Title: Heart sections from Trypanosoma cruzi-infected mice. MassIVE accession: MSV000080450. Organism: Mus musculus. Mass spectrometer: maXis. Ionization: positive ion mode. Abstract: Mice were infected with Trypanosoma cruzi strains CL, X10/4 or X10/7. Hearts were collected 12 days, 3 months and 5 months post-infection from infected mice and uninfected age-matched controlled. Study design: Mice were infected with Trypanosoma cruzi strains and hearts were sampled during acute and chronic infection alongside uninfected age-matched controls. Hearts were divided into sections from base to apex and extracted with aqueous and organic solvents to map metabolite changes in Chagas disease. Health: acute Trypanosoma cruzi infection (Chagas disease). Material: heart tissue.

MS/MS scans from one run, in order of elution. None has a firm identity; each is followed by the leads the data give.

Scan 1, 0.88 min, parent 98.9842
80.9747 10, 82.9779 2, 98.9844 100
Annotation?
Ion formula probably H4O4P+. Possibly formed in the source.
Peaks: 98.9844 precursor; 80.9747 H2O3P+ loss of H2O

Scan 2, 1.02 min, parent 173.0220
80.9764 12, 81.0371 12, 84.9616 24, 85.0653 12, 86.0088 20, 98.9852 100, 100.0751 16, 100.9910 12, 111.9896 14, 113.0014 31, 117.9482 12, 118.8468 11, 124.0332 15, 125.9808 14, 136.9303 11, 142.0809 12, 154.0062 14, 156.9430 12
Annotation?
Ion formula probably C3H10O6P+. A better scan would help confirm this. Much of the strong signal is not assigned to this ion.

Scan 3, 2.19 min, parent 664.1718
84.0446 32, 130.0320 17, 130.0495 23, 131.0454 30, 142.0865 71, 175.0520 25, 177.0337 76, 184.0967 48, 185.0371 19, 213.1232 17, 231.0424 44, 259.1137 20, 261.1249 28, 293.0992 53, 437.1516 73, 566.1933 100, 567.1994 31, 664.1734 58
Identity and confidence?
Losses from the precursor: H3PO4 to 566.1933. Fragments with one fitting formula: 84.0446 C4H6NO+. Commonly read as 84.0446 (glutamate or glutamine fragment), though other structures fit.

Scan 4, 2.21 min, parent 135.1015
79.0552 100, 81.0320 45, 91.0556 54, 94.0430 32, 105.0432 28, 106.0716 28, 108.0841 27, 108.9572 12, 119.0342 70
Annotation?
Ion formula probably C6H15O3+. Much of the strong signal is not assigned to this ion.

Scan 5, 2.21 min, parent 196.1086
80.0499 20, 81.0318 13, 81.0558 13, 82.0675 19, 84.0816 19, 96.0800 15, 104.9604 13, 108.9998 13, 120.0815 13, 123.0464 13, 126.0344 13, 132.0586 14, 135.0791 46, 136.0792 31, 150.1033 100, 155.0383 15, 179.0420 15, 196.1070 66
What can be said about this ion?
Ion formula probably C9H14N3O2+.
Peaks: 196.1070 precursor; 150.1033 C8H12N3+ loss of CH2O2; 120.0815 C8H10N+ loss of CH4N2O2; 96.0800 C6H10N+; 84.0816 C5H10N+; 80.0499 C5H6N+

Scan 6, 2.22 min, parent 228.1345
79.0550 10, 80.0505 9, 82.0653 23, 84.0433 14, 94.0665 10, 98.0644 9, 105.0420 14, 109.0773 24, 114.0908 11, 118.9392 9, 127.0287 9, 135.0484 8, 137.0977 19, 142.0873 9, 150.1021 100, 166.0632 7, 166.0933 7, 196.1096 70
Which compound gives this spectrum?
Ion formula probably C10H18N3O3+. A better scan would help confirm this.
Peaks: 196.1096 C9H14N3O2+ loss of CH4O; 150.1021 C8H12N3+ loss of C2H6O3; 142.0873 C7H12NO2+ loss of C3H6N2O; 114.0908 C6H12NO+; 109.0773 C6H9N2+; 94.0665 C6H8N+; 84.0433 C4H6NO+; 82.0653 C5H8N+; 80.0505 C5H6N+; 79.0550 C6H7+

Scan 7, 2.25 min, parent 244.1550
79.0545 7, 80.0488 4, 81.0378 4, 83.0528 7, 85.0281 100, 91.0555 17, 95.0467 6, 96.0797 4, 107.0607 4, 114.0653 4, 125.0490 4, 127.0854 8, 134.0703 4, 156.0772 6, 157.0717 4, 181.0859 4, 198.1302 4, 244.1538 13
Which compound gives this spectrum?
Ion formula probably C12H22NO4+.
Peaks: 244.1538 precursor; 181.0859 C10H13O3+ loss of C2H9NO; 96.0797 C6H10N+; 91.0555 C7H7+; 85.0281 C4H5O2+; 79.0545 C6H7+

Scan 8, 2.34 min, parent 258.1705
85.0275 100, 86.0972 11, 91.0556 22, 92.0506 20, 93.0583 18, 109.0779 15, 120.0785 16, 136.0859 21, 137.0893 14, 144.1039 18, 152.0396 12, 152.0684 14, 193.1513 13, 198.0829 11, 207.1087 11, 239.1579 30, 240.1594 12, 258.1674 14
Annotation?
Ion formula probably C13H24NO4+.
Peaks: 258.1674 precursor; 92.0506 C6H6N+; 91.0556 C7H7+; 86.0972 C5H12N+; 85.0275 C4H5O2+

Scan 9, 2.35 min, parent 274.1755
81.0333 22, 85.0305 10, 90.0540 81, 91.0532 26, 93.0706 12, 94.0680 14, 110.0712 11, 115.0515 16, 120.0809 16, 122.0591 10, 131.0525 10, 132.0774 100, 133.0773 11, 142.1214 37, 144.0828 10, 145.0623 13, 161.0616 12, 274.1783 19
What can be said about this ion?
Ion formula probably C12H24N3O4+. Class: Carboxylic acids and derivatives. A better scan would help confirm this.
Peaks: 274.1783 precursor; 142.1214 C8H16NO+; 133.0773 C8H9N2+; 132.0774 C4H10N3O2+; 122.0591 C7H8NO+; 120.0809 C8H10N+; 115.0515 C4H7N2O2+; 110.0712 C5H8N3+; 93.0706 C7H9+; 91.0532 C7H7+; 90.0540 C3H8NO2+; 81.0333 C5H5O+

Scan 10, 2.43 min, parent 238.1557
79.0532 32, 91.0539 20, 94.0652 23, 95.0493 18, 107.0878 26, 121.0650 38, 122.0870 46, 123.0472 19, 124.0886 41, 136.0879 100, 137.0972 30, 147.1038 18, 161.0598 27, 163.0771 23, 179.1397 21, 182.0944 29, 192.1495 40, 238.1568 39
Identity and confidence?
Ion formula probably C12H20N3O2+. A better scan would help confirm this.
Peaks: 238.1568 precursor; 192.1495 C11H18N3+ loss of CH2O2; 137.0972 C9H13O+; 121.0650 C8H9O+; 95.0493 C6H7O+; 94.0652 C6H8N+; 91.0539 C7H7+; 79.0532 C6H7+

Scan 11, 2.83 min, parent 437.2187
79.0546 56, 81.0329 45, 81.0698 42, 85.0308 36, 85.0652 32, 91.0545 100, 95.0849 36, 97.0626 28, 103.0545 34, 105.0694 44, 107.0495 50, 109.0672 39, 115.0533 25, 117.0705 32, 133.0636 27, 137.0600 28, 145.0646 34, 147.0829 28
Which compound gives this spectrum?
Ion formula probably C23H33O8+. A better scan would help confirm this.
Peaks: 145.0646 C10H9O+; 137.0600 C8H9O2+; 133.0636 C9H9O+; 117.0705 C9H9+; 115.0533 C9H7+; 107.0495 C7H7O+; 105.0694 C8H9+; 103.0545 C8H7+; 95.0849 C7H11+; 91.0545 C7H7+; 85.0652 C5H9O+; 81.0698 C6H9+; 81.0329 C5H5O+; 79.0546 C6H7+

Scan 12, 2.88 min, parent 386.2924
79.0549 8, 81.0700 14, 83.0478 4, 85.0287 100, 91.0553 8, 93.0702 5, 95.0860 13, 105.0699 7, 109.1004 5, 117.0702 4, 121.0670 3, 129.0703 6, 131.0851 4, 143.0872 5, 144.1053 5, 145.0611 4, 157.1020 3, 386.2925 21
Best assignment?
Ion formula probably C21H40NO5+.
Peaks: 386.2925 precursor; 131.0851 C10H11+; 129.0703 C10H9+; 117.0702 C9H9+; 109.1004 C8H13+; 105.0699 C8H9+; 95.0860 C7H11+; 93.0702 C7H9+; 91.0553 C7H7+; 85.0287 C4H5O2+; 81.0700 C6H9+; 79.0549 C6H7+

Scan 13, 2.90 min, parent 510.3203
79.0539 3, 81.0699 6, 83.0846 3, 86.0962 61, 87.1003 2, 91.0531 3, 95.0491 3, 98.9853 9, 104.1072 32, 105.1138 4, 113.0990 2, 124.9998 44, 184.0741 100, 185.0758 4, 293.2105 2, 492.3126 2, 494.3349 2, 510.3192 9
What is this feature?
A weak lead: LPC 16:1;O, C24H48NO8P, [M+H]+.
Peaks: 510.3192 precursor; 124.9998 C2H6O4P+; 104.1072 C5H14NO+; 98.9853 H4O4P+; 86.0962 C5H12N+; 81.0699 C6H9+

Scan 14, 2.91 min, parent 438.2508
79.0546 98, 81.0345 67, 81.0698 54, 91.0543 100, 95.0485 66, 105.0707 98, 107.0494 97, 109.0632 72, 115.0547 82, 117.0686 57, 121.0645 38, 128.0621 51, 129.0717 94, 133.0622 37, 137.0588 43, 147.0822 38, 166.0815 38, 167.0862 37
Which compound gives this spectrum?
Fragments with one fitting formula: 115.0547 C9H7+, 91.0543 C7H7+, 81.0698 C6H9+, 81.0345 C5H5O+, 79.0546 C6H7+. Commonly read as 91.0543 (benzyl or tropylium), though other structures fit. Formula candidates: C20H40NO7S+ (96% of fragment height).

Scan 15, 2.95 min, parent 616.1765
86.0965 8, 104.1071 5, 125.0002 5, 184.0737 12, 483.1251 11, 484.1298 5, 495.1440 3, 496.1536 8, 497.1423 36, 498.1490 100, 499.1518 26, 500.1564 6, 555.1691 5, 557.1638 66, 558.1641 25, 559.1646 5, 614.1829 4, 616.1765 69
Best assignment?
Fragments with one fitting formula: 104.1071 C5H14NO+, 86.0965 C5H12N+.

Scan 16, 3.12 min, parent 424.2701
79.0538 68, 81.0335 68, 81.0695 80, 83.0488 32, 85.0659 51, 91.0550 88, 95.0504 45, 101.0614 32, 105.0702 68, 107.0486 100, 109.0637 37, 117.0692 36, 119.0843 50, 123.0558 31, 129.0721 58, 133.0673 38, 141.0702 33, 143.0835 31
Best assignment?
Ion formula probably C23H38NO6+.
Peaks: 141.0702 C11H9+; 119.0843 C9H11+; 117.0692 C9H9+; 109.0637 C7H9O+; 107.0486 C7H7O+; 105.0702 C8H9+; 95.0504 C6H7O+; 91.0550 C7H7+; 85.0659 C5H9O+; 83.0488 C5H7O+; 81.0695 C6H9+; 81.0335 C5H5O+; 79.0538 C6H7+

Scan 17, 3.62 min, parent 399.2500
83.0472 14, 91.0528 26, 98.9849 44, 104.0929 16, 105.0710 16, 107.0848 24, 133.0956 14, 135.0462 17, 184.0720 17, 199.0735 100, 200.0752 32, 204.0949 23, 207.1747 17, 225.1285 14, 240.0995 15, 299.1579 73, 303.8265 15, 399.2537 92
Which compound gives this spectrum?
Tentatively Tri(butoxyethyl)phosphate, CCCCOCCOP(=O)(OCCOCCCC)OCCOCCCC (C18H39O7P, [M+H]+).

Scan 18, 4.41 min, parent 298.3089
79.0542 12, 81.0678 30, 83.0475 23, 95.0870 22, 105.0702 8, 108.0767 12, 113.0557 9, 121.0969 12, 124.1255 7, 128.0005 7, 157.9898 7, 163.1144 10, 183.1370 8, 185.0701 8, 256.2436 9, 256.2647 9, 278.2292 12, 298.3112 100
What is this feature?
Ion formula C19H40NO+; adduct and structure open. A better scan would help confirm this.

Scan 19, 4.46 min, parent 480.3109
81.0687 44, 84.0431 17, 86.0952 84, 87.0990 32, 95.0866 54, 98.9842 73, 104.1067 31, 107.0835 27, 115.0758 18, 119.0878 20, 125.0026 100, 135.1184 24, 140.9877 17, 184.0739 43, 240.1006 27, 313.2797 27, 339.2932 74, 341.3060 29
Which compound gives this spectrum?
Ion formula probably C23H47NO7P+. This spectrum alone may not be enough to confirm it.
Peaks: 341.3060 C21H41O3+; 115.0758 C6H11O2+; 104.1067 C5H14NO+; 98.9842 H4O4P+; 95.0866 C7H11+; 86.0952 C5H12N+; 84.0431 C4H6NO+; 81.0687 C6H9+

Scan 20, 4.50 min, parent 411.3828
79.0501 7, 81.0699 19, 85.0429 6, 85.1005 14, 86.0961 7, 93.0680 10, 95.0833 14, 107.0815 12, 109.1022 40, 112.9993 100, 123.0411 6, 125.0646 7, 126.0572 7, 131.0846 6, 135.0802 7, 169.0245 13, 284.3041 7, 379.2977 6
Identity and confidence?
Fragments with one fitting formula: 109.1022 C8H13+, 86.0961 C5H12N+, 85.1005 C6H13+, 81.0699 C6H9+.

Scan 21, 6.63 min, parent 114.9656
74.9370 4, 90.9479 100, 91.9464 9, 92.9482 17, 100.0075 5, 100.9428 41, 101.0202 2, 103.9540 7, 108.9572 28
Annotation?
Reads as inorganic or metal-containing ion.
